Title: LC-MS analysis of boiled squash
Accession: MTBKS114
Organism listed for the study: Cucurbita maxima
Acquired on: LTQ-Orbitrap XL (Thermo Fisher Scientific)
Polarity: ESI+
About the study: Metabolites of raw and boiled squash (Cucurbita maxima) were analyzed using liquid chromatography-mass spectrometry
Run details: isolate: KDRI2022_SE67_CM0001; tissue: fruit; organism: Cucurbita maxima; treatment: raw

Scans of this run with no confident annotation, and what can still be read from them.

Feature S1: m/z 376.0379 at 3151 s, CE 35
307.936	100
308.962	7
Best ion formula, uncertain: C15H17Cl3N3O2+. This scan alone may not settle the call. Some main peaks are unassigned, so the spectrum may be mixed.

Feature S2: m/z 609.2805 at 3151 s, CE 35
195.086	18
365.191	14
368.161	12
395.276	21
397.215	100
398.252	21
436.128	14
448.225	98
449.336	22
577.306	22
[M+H]+ of C33H40N2O9; best candidate, uncertain: Reserpine, COC(=O)C1C2CC3c4[nH]c5cc(OC)ccc5c4CCN3CC2CC(OC(=O)c2cc(OC)c(OC)c(OC)c2)C1OC.
Assigned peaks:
195.086 C7H15O6+
448.225 C31H30NO2+ (loss of C2H11NO7)
Ranked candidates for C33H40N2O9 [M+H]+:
Reserpine, COC(=O)C1C2CC3c4[nH]c5cc(OC)ccc5c4CCN3CC2CC(OC(=O)c2cc(OC)c(OC)c(OC)c2)C1OC: 0.56
Methoserpidine, COC(=O)C1C2CC3c4[nH]c5ccc(OC)cc5c4CCN3CC2CC(OC(=O)c2cc(OC)c(OC)c(OC)c2)C1OC: 0.20
COC(=O)C1=C(OC)C(OC(=O)c2cc(OC)c(OC)c(OC)c2)CC2CN3CCC4c5ccc(OC)cc5NC4C3CC12: 0.03
none of these: 0.21

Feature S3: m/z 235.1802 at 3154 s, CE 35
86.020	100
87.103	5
Best ion formula, uncertain: C14H23N2O+. Some main peaks are unassigned, so the spectrum may be mixed.

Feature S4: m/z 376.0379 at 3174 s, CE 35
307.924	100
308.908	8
Best ion formula, uncertain: C15H17Cl3N3O2+. Some main peaks are unassigned, so the spectrum may be mixed.

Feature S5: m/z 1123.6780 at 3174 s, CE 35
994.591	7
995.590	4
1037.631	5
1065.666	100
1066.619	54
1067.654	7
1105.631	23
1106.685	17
Tentatively Aureobasidin A, CCC(C)C1NC(=O)C2CCCN2C(=O)C(Cc2ccccc2)N(C)C(=O)C(Cc2ccccc2)NC(=O)C(C(C)C)N(C)C(=O)C(C(C)CC)OC(=O)C(C(C)(C)O)N(C)C(=O)C(CC(C)C)NC(=O)C(C(C)C)N(C)C1=O or a related isomer (C60H92N8O11, [M+Na]+). This scan alone may not settle the call.
Assigned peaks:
1066.619 C57H85N7NaO11+ (loss of C3H7N)
Ranked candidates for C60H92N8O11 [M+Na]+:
Aureobasidin A, CCC(C)C1NC(=O)C2CCCN2C(=O)C(Cc2ccccc2)N(C)C(=O)C(Cc2ccccc2)NC(=O)C(C(C)C)N(C)C(=O)C(C(C)CC)OC(=O)C(C(C)(C)O)N(C)C(=O)C(CC(C)C)NC(=O)C(C(C)C)N(C)C1=O: 0.68
none of these: 0.32

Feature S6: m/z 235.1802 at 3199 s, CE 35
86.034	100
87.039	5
Best ion formula, uncertain: C14H23N2O+. Some main peaks are unassigned, so the spectrum may be mixed.

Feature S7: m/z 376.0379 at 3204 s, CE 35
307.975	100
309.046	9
Likely Prochloraz, CCCN(CCOc1c(Cl)cc(Cl)cc1Cl)C(=O)n1ccnc1 (C15H16Cl3N3O2, [M+H]+). This scan alone may not settle the call.
Assigned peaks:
307.975 C10H9Cl3N3O2+ (loss of C5H8)
Ranked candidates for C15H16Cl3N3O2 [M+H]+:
Prochloraz, CCCN(CCOc1c(Cl)cc(Cl)cc1Cl)C(=O)n1ccnc1: 0.83
none of these: 0.17

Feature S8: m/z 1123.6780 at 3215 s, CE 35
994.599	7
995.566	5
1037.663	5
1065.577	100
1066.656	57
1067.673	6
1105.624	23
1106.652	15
Best ion formula, uncertain: C60H92N8NaO11+. This scan alone may not settle the call. Some main peaks are unassigned, so the spectrum may be mixed.

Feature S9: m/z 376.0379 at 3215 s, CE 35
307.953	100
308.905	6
Best ion formula, uncertain: C15H17Cl3N3O2+. This scan alone may not settle the call. Some main peaks are unassigned, so the spectrum may be mixed.

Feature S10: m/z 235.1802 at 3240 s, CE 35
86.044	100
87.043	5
Best ion formula, uncertain: C14H23N2O+. Some main peaks are unassigned, so the spectrum may be mixed.

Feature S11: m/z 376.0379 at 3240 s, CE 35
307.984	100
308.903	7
Best ion formula, uncertain: C15H17Cl3N3O2+. Some main peaks are unassigned, so the spectrum may be mixed.

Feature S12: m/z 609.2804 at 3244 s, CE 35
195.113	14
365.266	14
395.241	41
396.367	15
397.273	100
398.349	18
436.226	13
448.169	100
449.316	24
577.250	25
[M+H]+ of C33H40N2O9; best candidate, uncertain: Reserpine, COC(=O)C1C2CC3c4[nH]c5cc(OC)ccc5c4CCN3CC2CC(OC(=O)c2cc(OC)c(OC)c(OC)c2)C1OC. This scan alone may not settle the call.
Assigned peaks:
195.113 C10H15N2O2+
436.226 C30H30NO2+ (loss of C3H11NO7)
577.250 C32H37N2O8+ (loss of CH4O)
Ranked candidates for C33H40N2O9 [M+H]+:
Reserpine, COC(=O)C1C2CC3c4[nH]c5cc(OC)ccc5c4CCN3CC2CC(OC(=O)c2cc(OC)c(OC)c(OC)c2)C1OC: 0.50
Methoserpidine, COC(=O)C1C2CC3c4[nH]c5ccc(OC)cc5c4CCN3CC2CC(OC(=O)c2cc(OC)c(OC)c(OC)c2)C1OC: 0.11
none of these: 0.39

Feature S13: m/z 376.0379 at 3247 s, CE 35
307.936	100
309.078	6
Best ion formula, uncertain: C15H17Cl3N3O2+. This scan alone may not settle the call. Some main peaks are unassigned, so the spectrum may be mixed.

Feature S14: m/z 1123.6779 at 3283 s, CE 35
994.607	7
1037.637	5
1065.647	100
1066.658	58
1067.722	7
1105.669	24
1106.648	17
Best ion formula, uncertain: C60H92N8NaO11+. This scan alone may not settle the call.

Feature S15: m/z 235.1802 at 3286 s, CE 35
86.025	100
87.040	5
Best ion formula, uncertain: C14H23N2O+. Some main peaks are unassigned, so the spectrum may be mixed.
